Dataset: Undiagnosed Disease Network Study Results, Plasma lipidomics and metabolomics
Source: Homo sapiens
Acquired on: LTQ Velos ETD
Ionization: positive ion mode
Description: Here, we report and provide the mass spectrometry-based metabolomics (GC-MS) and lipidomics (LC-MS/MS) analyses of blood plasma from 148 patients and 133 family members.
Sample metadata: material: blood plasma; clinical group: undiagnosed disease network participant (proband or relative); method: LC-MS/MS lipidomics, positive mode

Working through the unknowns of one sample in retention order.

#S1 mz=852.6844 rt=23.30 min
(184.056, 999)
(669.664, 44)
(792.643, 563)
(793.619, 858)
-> Ion formula probably C50H95NO7P+. A better scan would help confirm this.

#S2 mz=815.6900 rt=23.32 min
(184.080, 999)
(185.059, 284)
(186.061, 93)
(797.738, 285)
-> Ion formula probably C47H94N2O6P+. The selected precursor is its M+2 isotope peak.

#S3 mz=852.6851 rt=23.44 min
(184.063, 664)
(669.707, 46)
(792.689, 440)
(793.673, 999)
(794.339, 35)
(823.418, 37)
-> Ion formula probably C50H95NO7P+. A better scan would help confirm this.

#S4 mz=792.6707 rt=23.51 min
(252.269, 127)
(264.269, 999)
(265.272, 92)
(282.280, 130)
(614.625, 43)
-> Likely the lipid HexCer 42:2;O2 (C48H91NO8, [M+H-H2O]+).
Peak assignments: 252.269 C17H34N+; 264.269 C18H34N+; 282.280 C18H36NO+; 614.625 C42H80NO+

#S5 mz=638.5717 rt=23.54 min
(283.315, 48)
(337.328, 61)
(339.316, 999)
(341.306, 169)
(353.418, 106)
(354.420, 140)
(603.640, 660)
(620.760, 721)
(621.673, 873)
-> Ion formula probably C39H76NO5+. A better scan would help confirm this. Much of the strong signal is not assigned to this ion.

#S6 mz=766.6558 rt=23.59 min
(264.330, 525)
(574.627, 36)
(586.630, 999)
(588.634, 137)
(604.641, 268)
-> A weak lead: HexCer 40:1;O2, C46H89NO8, [M+H-H2O]+.
Peak assignments: 586.630 C41H80N+; 604.641 C41H82NO+

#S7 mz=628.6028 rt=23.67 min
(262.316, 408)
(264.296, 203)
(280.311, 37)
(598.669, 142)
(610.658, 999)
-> Likely inorganic or metal-containing ion. A better scan would help confirm this.

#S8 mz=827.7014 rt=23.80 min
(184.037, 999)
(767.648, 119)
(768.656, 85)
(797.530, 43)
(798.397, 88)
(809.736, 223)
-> A weak lead: SM 43:2;O2, C48H95N2O6P, [M+H]+. A better scan would help confirm this.
Peak assignments: 184.037 C4H11NO5P+

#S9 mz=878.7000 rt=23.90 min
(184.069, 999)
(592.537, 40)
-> Ion formula probably C52H97NO7P+. Much of the strong signal is not assigned to this ion.

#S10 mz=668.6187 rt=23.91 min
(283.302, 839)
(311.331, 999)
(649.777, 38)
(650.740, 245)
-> Composition C41H82NO5+; not identified further. A better scan would help confirm this.

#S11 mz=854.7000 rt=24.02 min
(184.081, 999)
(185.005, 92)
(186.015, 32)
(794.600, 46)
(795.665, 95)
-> Ion formula probably C50H97NO7P+. A better scan would help confirm this.

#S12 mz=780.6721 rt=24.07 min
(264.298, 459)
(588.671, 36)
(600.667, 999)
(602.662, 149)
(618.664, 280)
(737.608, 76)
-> Composition C47H90NO7+; not identified further. A better scan would help confirm this.

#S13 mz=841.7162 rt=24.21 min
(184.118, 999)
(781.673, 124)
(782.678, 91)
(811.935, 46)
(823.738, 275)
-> Ion formula probably C49H98N2O6P+. A better scan would help confirm this. Much of the strong signal is not assigned to this ion.

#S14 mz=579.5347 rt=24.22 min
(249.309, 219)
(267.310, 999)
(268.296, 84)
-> Composition C37H71O4+; not identified further. A better scan would help confirm this.

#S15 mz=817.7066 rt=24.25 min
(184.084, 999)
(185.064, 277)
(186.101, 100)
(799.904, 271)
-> A weak lead: SM 42:1;O2, C47H95N2O6P, [M+H]+. The selected precursor is its M+2 isotope peak.

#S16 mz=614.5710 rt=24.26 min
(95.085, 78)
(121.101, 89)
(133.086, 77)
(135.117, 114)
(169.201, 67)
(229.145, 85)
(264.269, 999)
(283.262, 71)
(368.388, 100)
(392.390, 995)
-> Ion formula probably C37H76NO5+.
Peak assignments: 95.085 C7H11+; 121.101 C9H13+; 135.117 C10H15+; 264.269 C18H34N+; 283.262 C18H35O2+; 368.388 C24H50NO+

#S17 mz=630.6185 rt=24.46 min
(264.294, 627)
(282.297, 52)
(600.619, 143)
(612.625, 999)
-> Ion formula probably C42H80NO2+. A better scan would help confirm this. Much of the strong signal is not assigned to this ion.

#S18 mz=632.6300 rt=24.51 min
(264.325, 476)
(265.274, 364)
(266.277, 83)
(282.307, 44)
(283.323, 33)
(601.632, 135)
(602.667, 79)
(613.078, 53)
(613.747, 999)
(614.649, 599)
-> Likely inorganic or metal-containing ion. A better scan would help confirm this.

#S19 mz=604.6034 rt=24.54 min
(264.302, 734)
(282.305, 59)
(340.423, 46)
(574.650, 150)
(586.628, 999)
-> Ion formula probably C40H78NO2+. A better scan would help confirm this. Much of the strong signal is not assigned to this ion.

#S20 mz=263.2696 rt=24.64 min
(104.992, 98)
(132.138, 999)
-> Ion formula probably C14H35N2O2+.
Peak assignments: 132.138 C7H18NO+

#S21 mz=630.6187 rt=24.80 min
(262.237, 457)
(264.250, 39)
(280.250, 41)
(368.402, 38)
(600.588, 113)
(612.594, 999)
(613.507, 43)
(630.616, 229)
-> Ion formula probably C42H80NO2+. A better scan would help confirm this. Much of the strong signal is not assigned to this ion.

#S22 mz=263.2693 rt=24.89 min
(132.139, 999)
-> Ion formula probably C14H35N2O2+.
Peak assignments: 132.139 C7H18NO+

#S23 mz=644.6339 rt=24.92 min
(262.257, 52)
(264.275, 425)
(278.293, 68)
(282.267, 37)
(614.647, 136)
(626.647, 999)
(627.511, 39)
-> Composition C43H82NO2+; not identified further. A better scan would help confirm this. Much of the strong signal is not assigned to this ion.

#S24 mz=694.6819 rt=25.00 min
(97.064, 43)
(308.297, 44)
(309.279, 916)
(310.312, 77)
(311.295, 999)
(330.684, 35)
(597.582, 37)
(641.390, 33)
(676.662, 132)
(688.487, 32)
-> Ranked ion formulas (unconfirmed): C43H88N3O3+ (60% of fragment height). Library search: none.

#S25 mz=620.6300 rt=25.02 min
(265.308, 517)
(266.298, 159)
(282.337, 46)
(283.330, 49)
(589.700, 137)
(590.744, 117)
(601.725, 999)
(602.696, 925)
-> Likely inorganic or metal-containing ion. A better scan would help confirm this.

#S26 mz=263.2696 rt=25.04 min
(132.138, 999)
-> Ion formula probably C14H35N2O2+.
Peak assignments: 132.138 C7H18NO+

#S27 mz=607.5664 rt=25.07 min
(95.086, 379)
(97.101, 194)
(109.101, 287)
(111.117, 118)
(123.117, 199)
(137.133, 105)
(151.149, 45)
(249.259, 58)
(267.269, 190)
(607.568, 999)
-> Composition C39H75O4+; not identified further. Class: Glycerolipids.
Peak assignments: 95.086 C7H11+; 97.101 C7H13+; 109.101 C8H13+; 111.117 C8H15+; 123.117 C9H15+; 137.133 C10H17+; 151.149 C11H19+; 249.259 C18H33+; 267.269 C18H35O+; 607.568 C39H75O4+ precursor

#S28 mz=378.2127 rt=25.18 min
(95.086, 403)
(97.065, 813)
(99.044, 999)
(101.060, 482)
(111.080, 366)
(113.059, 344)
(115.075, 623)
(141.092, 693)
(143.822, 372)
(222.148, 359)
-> Ion formula probably C17H32NO8+. A better scan would help confirm this.
Peak assignments: 95.086 C7H11+; 97.065 C6H9O+; 99.044 C5H7O2+; 101.060 C5H9O2+; 111.080 C7H11O+; 113.059 C6H9O2+; 115.075 C6H11O2+
Chance of each structure for C17H28O8 [M+NH4]+: CC(=O)OCC1OC(OCCCCC(=O)O)C(C)C(C)C1OC(C)=O, p=0.18; CCCC(=O)OCC1OC(OC)C(OC(=O)CCC(=O)O)C(C)C1C, p=0.03; CC(=O)OCC1OC(OCCCCC(=O)O)C(OC(C)=O)C(C)C1C, p=0.03; none of these, p=0.76

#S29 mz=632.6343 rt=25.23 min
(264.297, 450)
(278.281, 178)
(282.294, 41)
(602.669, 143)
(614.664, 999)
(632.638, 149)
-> Composition C42H82NO2+; not identified further. A better scan would help confirm this. Much of the strong signal is not assigned to this ion.

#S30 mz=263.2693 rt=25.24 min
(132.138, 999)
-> Ion formula probably C14H35N2O2+.
Peak assignments: 132.138 C7H18NO+

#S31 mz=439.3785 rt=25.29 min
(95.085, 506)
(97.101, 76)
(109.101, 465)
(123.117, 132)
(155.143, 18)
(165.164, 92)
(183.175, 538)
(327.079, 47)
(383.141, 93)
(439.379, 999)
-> Ion formula probably C27H51O4+. Class: Glycerolipids. Possibly formed in the source.
Peak assignments: 95.085 C7H11+; 97.101 C7H13+; 109.101 C8H13+; 123.117 C9H15+; 165.164 C12H21+; 183.175 C12H23O+; 439.379 C27H51O4+ precursor

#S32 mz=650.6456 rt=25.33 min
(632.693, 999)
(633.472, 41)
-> Composition C42H84NO3+; not identified further. A better scan would help confirm this. Much of the strong signal is not assigned to this ion.

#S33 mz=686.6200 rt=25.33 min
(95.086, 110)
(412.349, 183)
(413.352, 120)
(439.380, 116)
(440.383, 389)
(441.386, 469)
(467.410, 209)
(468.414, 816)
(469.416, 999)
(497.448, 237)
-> Ion formula probably C41H82NO6+. The selected precursor is its M+2 isotope peak.

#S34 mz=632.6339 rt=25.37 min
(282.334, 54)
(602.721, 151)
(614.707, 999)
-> Ion formula probably C42H82NO2+. A better scan would help confirm this. Much of the strong signal is not assigned to this ion.
